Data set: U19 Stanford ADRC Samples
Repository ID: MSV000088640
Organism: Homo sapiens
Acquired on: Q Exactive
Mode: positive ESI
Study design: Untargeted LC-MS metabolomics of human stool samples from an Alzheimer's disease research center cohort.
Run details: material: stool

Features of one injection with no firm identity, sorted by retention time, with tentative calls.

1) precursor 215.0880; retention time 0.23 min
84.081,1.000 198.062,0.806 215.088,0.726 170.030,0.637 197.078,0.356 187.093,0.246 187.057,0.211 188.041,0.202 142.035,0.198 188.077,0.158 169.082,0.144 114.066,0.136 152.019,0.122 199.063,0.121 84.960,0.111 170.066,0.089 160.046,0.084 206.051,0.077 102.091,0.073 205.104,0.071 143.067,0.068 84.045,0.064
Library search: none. Formula: undetermined. Precursor loses NH3 to 198.062, H2O to 197.078, CO to 187.093, C2H7N to 170.030. Small ions: 114.066 C4H8N3O+.

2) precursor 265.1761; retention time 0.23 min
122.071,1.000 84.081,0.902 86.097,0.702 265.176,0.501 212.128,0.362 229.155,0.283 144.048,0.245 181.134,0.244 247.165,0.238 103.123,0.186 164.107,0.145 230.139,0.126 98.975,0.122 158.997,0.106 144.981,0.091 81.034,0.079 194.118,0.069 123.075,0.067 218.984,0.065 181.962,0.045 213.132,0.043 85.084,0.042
C11H25N2O5+; most likely C11H24N2O5 as [M+H]+. No structure assigned.
Structure candidates for C11H24N2O5 [M+H]+, most likely first: NCCCCCNCC(=O)C(O)C(O)C(O)CO (in silico), p=0.17 | not listed, p=0.83
Peaks: m/z 265.176 C11H25N2O5+ (precursor) | m/z 247.165 C11H23N2O4+ (loss of H2O) | m/z 230.139 C11H20NO4+ (loss of H2O + NH3) | m/z 229.155 C11H21N2O3+ (loss of 2 H2O) | m/z 212.128 C11H18NO3+ (loss of 2 H2O + NH3) | m/z 194.118 C11H16NO2+ (loss of H9NO3) | m/z 181.134 C10H17N2O+ (loss of CH8O4) | m/z 164.107 C10H14NO+ | m/z 103.123 C5H15N2+ | m/z 86.097 C5H12N+ | m/z 84.081 C5H10N+ | m/z 81.034 C5H5O+

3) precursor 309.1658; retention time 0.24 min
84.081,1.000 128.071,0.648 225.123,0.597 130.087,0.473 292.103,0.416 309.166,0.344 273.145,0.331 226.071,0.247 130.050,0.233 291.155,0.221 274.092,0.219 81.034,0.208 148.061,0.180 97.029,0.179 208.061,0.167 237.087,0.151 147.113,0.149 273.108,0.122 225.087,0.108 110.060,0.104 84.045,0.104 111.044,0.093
Likely fructosyl-lysine, NC(CCCCNCC(=O)C(O)C(O)C(O)CO)C(=O)O (C12H24N2O7, [M+H]+). Likely class: Carboxylic acids and derivatives.
Structure candidates for C12H24N2O7 [M+H]+, most likely first: fructosyl-lysine, NC(CCCCNCC(=O)C(O)C(O)C(O)CO)C(=O)O, p=0.77 | not listed, p=0.23
Peaks: m/z 309.166 C12H25N2O7+ (precursor) | m/z 291.155 C12H23N2O6+ (loss of H2O) | m/z 273.145 C12H21N2O5+ (loss of 2 H2O) | m/z 225.123 C11H17N2O3+ (loss of CH8O4) | m/z 225.087 C10H13N2O4+ (loss of C2H12O3) | m/z 148.061 C5H10NO4+ | m/z 147.113 C6H15N2O2+ (piece *NCCCCC(N)C(=O)O) | m/z 130.087 C6H12NO2+ (piece *CCCCC(N)C(=O)O) | m/z 130.050 C5H8NO3+ | m/z 128.071 C6H10NO2+ | m/z 111.044 C6H7O2+ | m/z 110.060 C6H8NO+ | m/z 97.029 C5H5O2+ | m/z 84.081 C5H10N+ | m/z 84.045 C4H6NO+ | m/z 81.034 C5H5O+

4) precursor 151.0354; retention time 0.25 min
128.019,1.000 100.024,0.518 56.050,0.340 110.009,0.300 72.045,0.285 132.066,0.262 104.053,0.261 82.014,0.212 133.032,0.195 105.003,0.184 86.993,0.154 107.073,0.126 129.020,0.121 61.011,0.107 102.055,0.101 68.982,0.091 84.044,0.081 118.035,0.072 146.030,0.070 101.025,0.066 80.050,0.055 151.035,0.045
Reads as magnesium adduct ion (MgC5H7N2O2+). A better scan would help confirm this.

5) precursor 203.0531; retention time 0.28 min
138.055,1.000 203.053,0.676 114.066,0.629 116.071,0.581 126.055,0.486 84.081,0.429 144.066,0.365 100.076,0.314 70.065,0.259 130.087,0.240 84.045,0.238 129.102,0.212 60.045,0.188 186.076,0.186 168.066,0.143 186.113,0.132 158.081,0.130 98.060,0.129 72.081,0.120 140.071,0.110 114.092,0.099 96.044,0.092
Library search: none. Formula: undetermined. Small ions: 138.055 C7H8NO2+, 126.055 C6H8NO2+, 98.060 C5H8NO+, 96.044 C5H6NO+, 84.045 C4H6NO+, 60.045 C2H6NO+. Possible markers: 84.045 (glutamate or glutamine fragment).

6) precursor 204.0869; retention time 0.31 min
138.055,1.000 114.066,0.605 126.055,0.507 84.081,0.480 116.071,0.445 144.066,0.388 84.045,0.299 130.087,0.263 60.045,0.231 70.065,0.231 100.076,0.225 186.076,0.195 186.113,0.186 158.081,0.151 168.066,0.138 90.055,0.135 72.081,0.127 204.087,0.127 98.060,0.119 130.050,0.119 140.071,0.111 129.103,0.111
[M+H-H2O]+ of C8H15NO6; probably N-acetylglucosamine, CC(=O)NC1C(O)OC(CO)C(O)C1O or a near isomer. Likely class: Organooxygen compounds.
Structure candidates for C8H15NO6 [M+H-H2O]+, most likely first: N-acetylglucosamine, CC(=O)NC1C(O)OC(CO)C(O)C1O, p=0.43 | N-Acetyl-D-Mannosamine, CC(=O)NC(C=O)C(O)C(O)C(O)CO, p=0.05 | CC(=O)NC1C(O)C(O)OC(CO)C1O, p=0.04 | not listed, p=0.48
Peaks: m/z 204.087 C8H14NO5+ (precursor) | m/z 186.076 C8H12NO4+ (loss of H2O) | m/z 168.066 C8H10NO3+ (loss of 2 H2O) | m/z 158.081 C7H12NO3+ (loss of CH2O2) | m/z 144.066 C6H10NO3+ (loss of C2H4O2) | m/z 140.071 C7H10NO2+ (loss of CH2O2 + H2O) | m/z 138.055 C7H8NO2+ (loss of CH6O3) | m/z 130.087 C6H12NO2+ (loss of C2H2O3) | m/z 130.050 C5H8NO3+ (loss of C3H6O2) | m/z 126.055 C6H8NO2+ (loss of C2H6O3) | m/z 116.071 C5H10NO2+ (loss of C3H4O3) | m/z 100.076 C5H10NO+ | m/z 98.060 C5H8NO+ | m/z 90.055 C3H8NO2+ | m/z 84.081 C5H10N+ | m/z 84.045 C4H6NO+ | m/z 72.081 C4H10N+ | m/z 70.065 C4H8N+ | m/z 60.045 C2H6NO+

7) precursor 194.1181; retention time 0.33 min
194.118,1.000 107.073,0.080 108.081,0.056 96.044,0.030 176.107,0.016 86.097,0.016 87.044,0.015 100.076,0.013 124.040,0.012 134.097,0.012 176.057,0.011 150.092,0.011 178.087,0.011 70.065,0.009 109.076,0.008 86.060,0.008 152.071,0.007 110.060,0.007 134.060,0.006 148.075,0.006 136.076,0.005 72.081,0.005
C11H16NO2+; most likely C11H15NO2 as [M+H]+. No structure assigned.
Peaks: m/z 194.118 C11H16NO2+ (precursor) | m/z 178.087 C10H12NO2+ (loss of CH4) | m/z 176.107 C11H14NO+ (loss of H2O) | m/z 152.071 C8H10NO2+ (loss of C3H6) | m/z 150.092 C9H12NO+ (loss of C2H4O) | m/z 148.075 C9H10NO+ (loss of C2H6O) | m/z 136.076 C8H10NO+ (loss of C3H6O) | m/z 134.097 C9H12N+ (loss of C2H4O2) | m/z 134.060 C8H8NO+ (loss of C3H8O) | m/z 124.040 C6H6NO2+ (loss of C5H10) | m/z 110.060 C6H8NO+ (loss of C5H8O) | m/z 108.081 C7H10N+ (loss of C4H6O2) | m/z 107.073 C7H9N+• | m/z 100.076 C5H10NO+ (loss of C6H6O) | m/z 96.044 C5H6NO+ (loss of C6H10O) | m/z 87.044 C4H7O2+ | m/z 86.097 C5H12N+ | m/z 86.060 C4H8NO+ | m/z 72.081 C4H10N+ | m/z 70.065 C4H8N+

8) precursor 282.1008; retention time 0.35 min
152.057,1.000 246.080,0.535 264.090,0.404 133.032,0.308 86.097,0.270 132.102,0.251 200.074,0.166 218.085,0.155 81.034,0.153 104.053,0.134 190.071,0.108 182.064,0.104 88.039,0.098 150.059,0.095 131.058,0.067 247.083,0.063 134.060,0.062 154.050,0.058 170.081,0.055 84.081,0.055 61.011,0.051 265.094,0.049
C10H20NO6S+; most likely C10H19NO6S as [M+H]+. No structure assigned. A better scan would help confirm this.
Peaks: m/z 264.090 C10H18NO5S+ (loss of H2O) | m/z 246.080 C10H16NO4S+ (loss of 2 H2O) | m/z 218.085 C9H16NO3S+ (loss of CH2O2 + H2O) | m/z 200.074 C9H14NO2S+ (loss of CH6O4) | m/z 190.071 C7H12NO5+ (loss of C3H8OS) | m/z 182.064 C9H12NOS+ | m/z 170.081 C8H12NO3+ | m/z 154.050 C7H8NO3+ | m/z 150.059 C5H12NO2S+ | m/z 134.060 C8H8NO+ | m/z 133.032 C5H9O2S+ | m/z 132.102 C6H14NO2+ | m/z 104.053 C4H10NS+ | m/z 88.039 C3H6NO2+ | m/z 86.097 C5H12N+ | m/z 84.081 C5H10N+ | m/z 81.034 C5H5O+ | m/z 61.011 C2H5S+

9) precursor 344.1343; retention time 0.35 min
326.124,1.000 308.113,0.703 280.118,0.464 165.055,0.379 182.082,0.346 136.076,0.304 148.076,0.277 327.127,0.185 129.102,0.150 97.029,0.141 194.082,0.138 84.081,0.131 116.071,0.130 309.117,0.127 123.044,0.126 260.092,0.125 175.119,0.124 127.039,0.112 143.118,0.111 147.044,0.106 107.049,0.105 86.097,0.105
[M+H]+ of C15H21NO8; probably N-Fructosyl tyrosine, O=C(O)C(Cc1ccc(O)cc1)NCC1(O)OC(CO)C(O)C1O or a near isomer.
Structure candidates for C15H21NO8 [M+H]+, most likely first: N-(1-deoxy-fructopyranos-1-yl)-tyrosine betaine, O=C(O)C(Cc1ccc(O)cc1)NCC1(O)OCC(O)C(O)C1O, p=0.18 | N-Fructosyl tyrosine, O=C(O)C(Cc1ccc(O)cc1)NCC1(O)OC(CO)C(O)C1O, p=0.17 | O=C(O)C(Cc1ccc(O)cc1)NCC(=O)C(O)C(O)C(O)CO, p=0.03 | not listed, p=0.62
Peaks: m/z 326.124 C15H20NO7+ (loss of H2O) | m/z 308.113 C15H18NO6+ (loss of 2 H2O) | m/z 280.118 C14H18NO5+ (loss of CH2O2 + H2O) | m/z 260.092 C14H14NO4+ (loss of CH8O4) | m/z 194.082 C10H12NO3+ | m/z 182.082 C9H12NO3+ | m/z 165.055 C9H9O3+ | m/z 148.076 C9H10NO+ | m/z 147.044 C9H7O2+ | m/z 136.076 C8H10NO+ | m/z 127.039 C6H7O3+ | m/z 123.044 C7H7O2+ | m/z 116.071 C5H10NO2+ | m/z 107.049 C7H7O+ | m/z 97.029 C5H5O2+ | m/z 86.097 C5H12N+ | m/z 84.081 C5H10N+

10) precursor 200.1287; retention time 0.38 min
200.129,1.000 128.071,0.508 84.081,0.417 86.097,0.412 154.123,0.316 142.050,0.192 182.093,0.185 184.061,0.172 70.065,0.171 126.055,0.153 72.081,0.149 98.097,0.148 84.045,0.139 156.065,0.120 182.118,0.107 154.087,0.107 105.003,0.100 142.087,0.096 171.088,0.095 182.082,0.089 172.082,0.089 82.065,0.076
C10H18NO3+; most likely C10H17NO3 as [M+H]+. No structure assigned.
Peaks: m/z 200.129 C10H18NO3+ (precursor) | m/z 182.118 C10H16NO2+ (loss of H2O) | m/z 156.065 C7H10NO3+ (loss of C3H8) | m/z 154.123 C9H16NO+ (loss of CH2O2) | m/z 154.087 C8H12NO2+ (loss of C2H6O) | m/z 142.087 C7H12NO2+ (loss of C3H6O) | m/z 142.050 C6H8NO3+ (loss of C4H10) | m/z 128.071 C6H10NO2+ (loss of C4H8O) | m/z 126.055 C6H8NO2+ (loss of C4H10O) | m/z 98.097 C6H12N+ | m/z 86.097 C5H12N+ | m/z 84.081 C5H10N+ | m/z 84.045 C4H6NO+ | m/z 82.065 C5H8N+ | m/z 72.081 C4H10N+ | m/z 70.065 C4H8N+

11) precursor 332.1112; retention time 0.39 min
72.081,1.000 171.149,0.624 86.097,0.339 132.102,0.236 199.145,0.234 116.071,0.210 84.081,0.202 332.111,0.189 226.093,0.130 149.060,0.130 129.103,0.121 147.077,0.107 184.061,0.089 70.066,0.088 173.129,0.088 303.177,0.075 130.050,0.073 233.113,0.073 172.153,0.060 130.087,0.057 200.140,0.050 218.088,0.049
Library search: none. Formula: undetermined. Small ions: 173.129 C8H17N2O2+, 171.149 C9H19N2O+, 147.077 C5H11N2O3+, 132.102 C6H14NO2+, 130.087 C6H12NO2+, 130.050 C5H8NO3+, 129.103 C6H13N2O+, 116.071 C5H10NO2+, 86.097 C5H12N+, 84.081 C5H10N+, 72.081 C4H10N+, 70.066 C4H8N+. Possible markers: 86.097 (leucine or isoleucine immonium), 84.081 (lysine or pipecolate immonium).

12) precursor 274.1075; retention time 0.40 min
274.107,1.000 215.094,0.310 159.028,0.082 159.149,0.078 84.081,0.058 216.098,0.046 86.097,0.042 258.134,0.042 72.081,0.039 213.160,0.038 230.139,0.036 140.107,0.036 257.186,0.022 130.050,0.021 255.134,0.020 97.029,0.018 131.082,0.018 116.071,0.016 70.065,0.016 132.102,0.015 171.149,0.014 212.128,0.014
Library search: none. Ranked ion formulas (unconfirmed): C15H16NO4+ (52% of fragment height). The first would be C15H15NO4 as [M+H]+. Under C15H16NO4+: assigned ions: 130.050 C5H8NO3+, 116.071 C5H10NO2+, 97.029 C5H5O2+, 84.081 C5H10N+, 72.081 C4H10N+, 70.065 C4H8N+.

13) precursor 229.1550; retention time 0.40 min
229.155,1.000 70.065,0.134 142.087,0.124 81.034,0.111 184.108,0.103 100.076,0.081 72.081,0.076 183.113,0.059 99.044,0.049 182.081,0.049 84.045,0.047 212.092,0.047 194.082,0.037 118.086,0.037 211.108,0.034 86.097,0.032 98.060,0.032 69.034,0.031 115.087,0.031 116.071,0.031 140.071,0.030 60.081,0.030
Ion formula probably C11H21N2O3+.
Peaks: m/z 229.155 C11H21N2O3+ (precursor) | m/z 183.113 C9H15N2O2+ (loss of C2H6O) | m/z 142.087 C7H12NO2+ (loss of C4H9NO) | m/z 140.071 C7H10NO2+ (loss of C4H11NO) | m/z 118.086 C5H12NO2+ | m/z 116.071 C5H10NO2+ | m/z 115.087 C5H11N2O+ | m/z 100.076 C5H10NO+ | m/z 99.044 C5H7O2+ | m/z 98.060 C5H8NO+ | m/z 86.097 C5H12N+ | m/z 84.045 C4H6NO+ | m/z 81.034 C5H5O+ | m/z 72.081 C4H10N+ | m/z 70.065 C4H8N+ | m/z 69.034 C4H5O+ | m/z 60.081 C3H10N+

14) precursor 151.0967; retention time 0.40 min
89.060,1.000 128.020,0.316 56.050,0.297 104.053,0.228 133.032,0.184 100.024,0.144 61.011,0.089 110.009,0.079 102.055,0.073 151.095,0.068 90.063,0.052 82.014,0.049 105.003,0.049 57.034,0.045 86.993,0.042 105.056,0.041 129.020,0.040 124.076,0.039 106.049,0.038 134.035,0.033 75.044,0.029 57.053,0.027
[M+H]+ of C6H14O4; best candidate, uncertain: Triethylene glycol, OCCOCCOCCO.

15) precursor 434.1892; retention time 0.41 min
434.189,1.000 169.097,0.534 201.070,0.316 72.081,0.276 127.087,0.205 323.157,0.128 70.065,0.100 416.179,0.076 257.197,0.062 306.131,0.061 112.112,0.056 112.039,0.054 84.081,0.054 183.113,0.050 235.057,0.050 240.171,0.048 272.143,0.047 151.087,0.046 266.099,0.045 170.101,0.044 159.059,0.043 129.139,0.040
C17H32N5O4S2+; most likely C17H31N5O4S2 as [M+H]+. No structure assigned. Likely class: Carboxylic acids and derivatives.
Peaks: m/z 434.189 C17H32N5O4S2+ (precursor) | m/z 416.179 C17H30N5O3S2+ (loss of H2O) | m/z 323.157 C12H27N4O2S2+ | m/z 306.131 C12H24N3O2S2+ | m/z 272.143 C12H22N3O2S+ | m/z 266.099 C9H20N3O2S2+ | m/z 257.197 C12H25N4O2+ | m/z 240.171 C12H22N3O2+ | m/z 235.057 C8H15N2O2S2+ | m/z 183.113 C9H15N2O2+ | m/z 169.097 C8H13N2O2+ | m/z 159.059 C6H11N2OS+ | m/z 151.087 C8H11N2O+ | m/z 129.139 C7H17N2+ | m/z 127.087 C6H11N2O+ | m/z 112.112 C7H14N+ | m/z 112.039 C5H6NO2+ | m/z 84.081 C5H10N+ | m/z 72.081 C4H10N+ | m/z 70.065 C4H8N+

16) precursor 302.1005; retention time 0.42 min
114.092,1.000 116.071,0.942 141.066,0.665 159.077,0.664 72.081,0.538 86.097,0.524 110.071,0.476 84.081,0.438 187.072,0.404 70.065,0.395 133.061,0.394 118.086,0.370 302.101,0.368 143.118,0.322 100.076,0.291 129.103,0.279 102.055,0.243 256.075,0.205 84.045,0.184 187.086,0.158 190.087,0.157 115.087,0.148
C11H21KNO6+; most likely C11H21NO6 as [M+K]+. No structure assigned. Another ion of the same compound would help confirm this.
Peaks: m/z 302.101 C11H21KNO6+ (precursor) | m/z 190.087 C11H12NO2+ | m/z 118.086 C5H12NO2+ | m/z 116.071 C5H10NO2+ | m/z 114.092 C6H12NO+ | m/z 102.055 C4H8NO2+ | m/z 100.076 C5H10NO+ | m/z 86.097 C5H12N+ | m/z 84.081 C5H10N+ | m/z 84.045 C4H6NO+ | m/z 72.081 C4H10N+ | m/z 70.065 C4H8N+

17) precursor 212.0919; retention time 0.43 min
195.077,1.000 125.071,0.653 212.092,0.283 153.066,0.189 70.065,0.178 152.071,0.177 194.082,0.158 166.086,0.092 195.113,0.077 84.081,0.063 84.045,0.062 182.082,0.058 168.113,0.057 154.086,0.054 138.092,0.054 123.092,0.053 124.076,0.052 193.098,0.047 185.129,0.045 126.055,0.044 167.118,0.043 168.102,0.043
The ion is C10H14NO4+. A better scan would help confirm this. Much of the strong signal is not assigned to this ion.

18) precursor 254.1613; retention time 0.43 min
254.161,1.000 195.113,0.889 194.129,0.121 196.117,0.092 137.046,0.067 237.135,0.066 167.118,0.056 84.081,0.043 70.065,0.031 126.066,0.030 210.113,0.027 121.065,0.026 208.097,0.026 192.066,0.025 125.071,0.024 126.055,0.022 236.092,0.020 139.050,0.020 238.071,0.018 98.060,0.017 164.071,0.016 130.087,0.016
[M+H]+ of C11H19N5O2; a weak lead is Verpacamide A, NC(N)=NCCCC1NC(=O)C2CCCN2C1=O or something close to it.
Structure candidates for C11H19N5O2 [M+H]+, most likely first: Verpacamide A, NC(N)=NCCCC1NC(=O)C2CCCN2C1=O, p=0.57 | not listed, p=0.43
Peaks: m/z 254.161 C11H20N5O2+ (precursor) | m/z 237.135 C11H17N4O2+ (loss of NH3) | m/z 195.113 C10H15N2O2+ (loss of CH5N3) | m/z 194.129 C10H16N3O+ (loss of CH4N2O) | m/z 167.118 C9H15N2O+ (loss of C2H5N3O) | m/z 137.046 C5H5N4O+ | m/z 84.081 C5H10N+

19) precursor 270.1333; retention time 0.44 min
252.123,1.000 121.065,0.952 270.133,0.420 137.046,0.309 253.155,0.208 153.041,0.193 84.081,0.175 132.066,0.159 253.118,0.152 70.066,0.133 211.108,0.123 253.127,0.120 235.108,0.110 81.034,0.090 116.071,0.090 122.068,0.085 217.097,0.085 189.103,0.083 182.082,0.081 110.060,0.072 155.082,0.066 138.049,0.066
Ion formula probably C13H20NO5+. Another ion of the same compound would help confirm this.
Peaks: m/z 270.133 C13H20NO5+ (precursor) | m/z 252.123 C13H18NO4+ (loss of H2O) | m/z 182.082 C9H12NO3+ (loss of C4H8O2) | m/z 132.066 C5H10NO3+ | m/z 121.065 C8H9O+ | m/z 116.071 C5H10NO2+ | m/z 110.060 C6H8NO+ | m/z 84.081 C5H10N+ | m/z 81.034 C5H5O+ | m/z 70.066 C4H8N+

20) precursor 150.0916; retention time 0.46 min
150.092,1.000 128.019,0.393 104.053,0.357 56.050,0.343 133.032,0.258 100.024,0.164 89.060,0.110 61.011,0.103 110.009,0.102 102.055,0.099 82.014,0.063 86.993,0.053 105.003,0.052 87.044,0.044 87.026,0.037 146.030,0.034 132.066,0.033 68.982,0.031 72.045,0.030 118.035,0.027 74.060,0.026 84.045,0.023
Ion formula probably C9H12NO+. A better scan would help confirm this. Much of the strong signal is not assigned to this ion.

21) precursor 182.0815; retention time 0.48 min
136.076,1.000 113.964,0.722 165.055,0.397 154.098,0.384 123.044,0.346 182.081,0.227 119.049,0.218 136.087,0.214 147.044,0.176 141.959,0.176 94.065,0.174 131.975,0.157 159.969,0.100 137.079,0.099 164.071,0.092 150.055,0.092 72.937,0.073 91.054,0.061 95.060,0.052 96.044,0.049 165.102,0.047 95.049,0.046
[M+H]+ of C9H11NO3; probably Tyrosine, NC(Cc1ccc(O)cc1)C(=O)O or a near isomer. Likely class: Carboxylic acids and derivatives.
Structure candidates for C9H11NO3 [M+H]+, most likely first: Tyrosine, NC(Cc1ccc(O)cc1)C(=O)O, p=0.46 | not listed, p=0.54
Peaks: m/z 182.081 C9H12NO3+ (precursor) | m/z 165.055 C9H9O3+ (loss of NH3) | m/z 164.071 C9H10NO2+ (loss of H2O) | m/z 150.055 C8H8NO2+ (loss of CH4O) | m/z 147.044 C9H7O2+ (loss of H2O + NH3) | m/z 136.076 C8H10NO+ (loss of CH2O2) | m/z 123.044 C7H7O2+ (loss of C2H5NO) | m/z 119.049 C8H7O+ (loss of CH5NO2) | m/z 96.044 C5H6NO+ (loss of C4H6O2) | m/z 95.049 C6H7O+ (loss of C3H5NO2) | m/z 94.065 C6H8N+ (loss of C3H4O3) | m/z 91.054 C7H7+ (loss of C2H5NO3)

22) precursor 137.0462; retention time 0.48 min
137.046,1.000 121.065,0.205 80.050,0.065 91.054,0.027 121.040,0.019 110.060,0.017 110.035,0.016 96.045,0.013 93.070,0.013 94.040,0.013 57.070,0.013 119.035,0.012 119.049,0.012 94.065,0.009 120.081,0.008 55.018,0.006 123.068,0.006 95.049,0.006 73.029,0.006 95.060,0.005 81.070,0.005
C5H5N4O+; most likely C5H4N4O as [M+H]+. No structure assigned.
